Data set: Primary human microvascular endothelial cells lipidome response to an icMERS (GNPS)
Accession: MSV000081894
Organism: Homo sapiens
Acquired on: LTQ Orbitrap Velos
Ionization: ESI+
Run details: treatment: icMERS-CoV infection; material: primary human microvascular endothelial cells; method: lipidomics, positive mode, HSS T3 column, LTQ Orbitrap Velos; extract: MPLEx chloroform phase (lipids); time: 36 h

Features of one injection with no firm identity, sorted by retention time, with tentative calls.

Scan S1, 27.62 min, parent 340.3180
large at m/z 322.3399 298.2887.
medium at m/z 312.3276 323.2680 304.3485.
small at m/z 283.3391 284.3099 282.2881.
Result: Ion formula C21H42NO2+; adduct and structure open. A better scan would help confirm this.

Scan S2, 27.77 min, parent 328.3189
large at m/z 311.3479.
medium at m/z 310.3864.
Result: Ion formula C20H42NO2+; adduct and structure open. Some main peaks are unassigned, so the spectrum may be mixed.

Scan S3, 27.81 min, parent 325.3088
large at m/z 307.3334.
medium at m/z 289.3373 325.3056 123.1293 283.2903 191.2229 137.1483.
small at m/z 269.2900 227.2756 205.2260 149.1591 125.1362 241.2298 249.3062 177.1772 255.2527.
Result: Ion formula C21H41O2+; adduct and structure open. A better scan would help confirm this. Some main peaks are unassigned, so the spectrum may be mixed.

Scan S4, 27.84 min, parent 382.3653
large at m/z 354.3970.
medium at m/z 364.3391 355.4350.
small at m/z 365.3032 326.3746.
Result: Best ion formula, uncertain: C24H48NO2+. A better scan would help confirm this.

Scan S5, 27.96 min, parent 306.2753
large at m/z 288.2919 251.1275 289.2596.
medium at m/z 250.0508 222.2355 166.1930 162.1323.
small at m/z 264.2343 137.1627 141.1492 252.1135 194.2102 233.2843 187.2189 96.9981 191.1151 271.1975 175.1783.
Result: Best ion formula, uncertain: C18H37NNaO+. This ion alone may not settle the call.

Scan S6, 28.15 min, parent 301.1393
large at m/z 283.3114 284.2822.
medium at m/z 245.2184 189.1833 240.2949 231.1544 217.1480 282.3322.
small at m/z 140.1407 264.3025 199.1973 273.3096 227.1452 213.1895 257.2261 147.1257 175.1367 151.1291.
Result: Best ion formula, uncertain: C16H22NaO4+. A better scan would help confirm this.

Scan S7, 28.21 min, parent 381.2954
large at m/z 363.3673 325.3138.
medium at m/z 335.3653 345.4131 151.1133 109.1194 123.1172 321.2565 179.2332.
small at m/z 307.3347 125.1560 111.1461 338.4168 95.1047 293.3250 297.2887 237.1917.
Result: Best ion formula, uncertain: C21H42NaO4+. A better scan would help confirm this.

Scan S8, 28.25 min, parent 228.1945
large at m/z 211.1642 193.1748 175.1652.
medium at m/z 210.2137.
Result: Ion formula C13H26NO2+; adduct and structure open. A better scan would help confirm this. Some main peaks are unassigned, so the spectrum may be mixed.

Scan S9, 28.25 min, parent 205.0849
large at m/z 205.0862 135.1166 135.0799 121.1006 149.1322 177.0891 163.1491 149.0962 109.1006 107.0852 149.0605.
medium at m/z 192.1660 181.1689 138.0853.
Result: Ion formula C12H13O3+; adduct and structure open.

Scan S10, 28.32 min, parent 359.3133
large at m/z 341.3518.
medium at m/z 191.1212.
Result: Ion formula C21H43O4+; adduct and structure open. A better scan would help confirm this. Some main peaks are unassigned, so the spectrum may be mixed.

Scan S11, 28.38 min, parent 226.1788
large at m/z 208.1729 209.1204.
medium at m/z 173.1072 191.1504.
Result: Best ion formula, uncertain: C13H24NO2+. Some main peaks are unassigned, so the spectrum may be mixed.

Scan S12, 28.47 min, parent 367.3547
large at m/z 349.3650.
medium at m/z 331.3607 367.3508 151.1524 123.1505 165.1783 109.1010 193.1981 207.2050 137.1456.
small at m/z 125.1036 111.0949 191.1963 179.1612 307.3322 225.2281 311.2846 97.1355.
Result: Ion formula C24H47O2+; adduct and structure open. A better scan would help confirm this. Some main peaks are unassigned, so the spectrum may be mixed.

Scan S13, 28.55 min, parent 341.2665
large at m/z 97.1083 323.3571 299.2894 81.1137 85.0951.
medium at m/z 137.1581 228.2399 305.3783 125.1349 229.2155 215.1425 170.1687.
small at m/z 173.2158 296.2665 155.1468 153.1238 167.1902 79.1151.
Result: Best ion formula, uncertain: C20H37O4+. A better scan would help confirm this.

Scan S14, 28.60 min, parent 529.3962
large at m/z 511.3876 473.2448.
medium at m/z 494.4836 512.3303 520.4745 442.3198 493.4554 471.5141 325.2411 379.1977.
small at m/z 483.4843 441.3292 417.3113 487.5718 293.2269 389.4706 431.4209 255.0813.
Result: Best ion formula, uncertain: C32H53N2O4+.

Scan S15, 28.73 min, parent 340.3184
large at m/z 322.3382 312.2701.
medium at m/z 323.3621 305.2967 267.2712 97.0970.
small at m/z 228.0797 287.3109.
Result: Ion formula C21H42NO2+; adduct and structure open. A better scan would help confirm this. Some main peaks are unassigned, so the spectrum may be mixed.

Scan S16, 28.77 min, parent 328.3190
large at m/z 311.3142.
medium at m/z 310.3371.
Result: Ion formula C20H42NO2+; adduct and structure open. A better scan would help confirm this. Some main peaks are unassigned, so the spectrum may be mixed.

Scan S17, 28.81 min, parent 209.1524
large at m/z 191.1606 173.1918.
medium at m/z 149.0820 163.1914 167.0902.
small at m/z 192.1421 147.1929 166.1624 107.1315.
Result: Ion formula C13H21O2+; adduct and structure open. A better scan would help confirm this. Some main peaks are unassigned, so the spectrum may be mixed.

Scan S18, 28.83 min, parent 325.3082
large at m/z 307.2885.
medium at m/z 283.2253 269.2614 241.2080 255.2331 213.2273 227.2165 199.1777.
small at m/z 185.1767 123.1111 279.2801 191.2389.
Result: Ion formula C21H41O2+; adduct and structure open. A better scan would help confirm this. Some main peaks are unassigned, so the spectrum may be mixed.

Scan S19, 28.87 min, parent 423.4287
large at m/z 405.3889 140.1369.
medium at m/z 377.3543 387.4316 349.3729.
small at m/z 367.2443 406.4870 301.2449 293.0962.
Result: Best ion formula, uncertain: C27H55N2O+. A better scan would help confirm this. Some main peaks are unassigned, so the spectrum may be mixed.

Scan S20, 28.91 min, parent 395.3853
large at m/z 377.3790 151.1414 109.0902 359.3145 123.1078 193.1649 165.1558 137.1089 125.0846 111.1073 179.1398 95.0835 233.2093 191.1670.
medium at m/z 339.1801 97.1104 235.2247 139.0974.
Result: Ion formula C26H51O2+; adduct and structure open. A better scan would help confirm this. Some main peaks are unassigned, so the spectrum may be mixed.

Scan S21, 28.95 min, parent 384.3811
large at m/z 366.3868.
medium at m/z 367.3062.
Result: Ion formula C24H50NO2+; adduct and structure open. Some main peaks are unassigned, so the spectrum may be mixed.

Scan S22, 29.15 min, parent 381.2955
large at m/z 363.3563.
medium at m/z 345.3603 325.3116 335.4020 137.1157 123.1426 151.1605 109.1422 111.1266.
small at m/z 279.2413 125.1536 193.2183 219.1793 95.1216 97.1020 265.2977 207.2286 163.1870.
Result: Best ion formula, uncertain: C21H42NaO4+. A better scan would help confirm this.

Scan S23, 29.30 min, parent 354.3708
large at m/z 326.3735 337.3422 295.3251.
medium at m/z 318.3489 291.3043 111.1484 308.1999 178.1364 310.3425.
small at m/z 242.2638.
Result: Best ion formula, uncertain: C23H48NO+.

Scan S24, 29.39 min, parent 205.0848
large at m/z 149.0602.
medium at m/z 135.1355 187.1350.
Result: Best ion formula, uncertain: C12H13O3+. A better scan would help confirm this.

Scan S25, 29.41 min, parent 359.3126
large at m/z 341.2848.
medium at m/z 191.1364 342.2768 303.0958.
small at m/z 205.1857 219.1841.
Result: Best ion formula, uncertain: C21H43O4+. This ion alone may not settle the call. Some main peaks are unassigned, so the spectrum may be mixed.
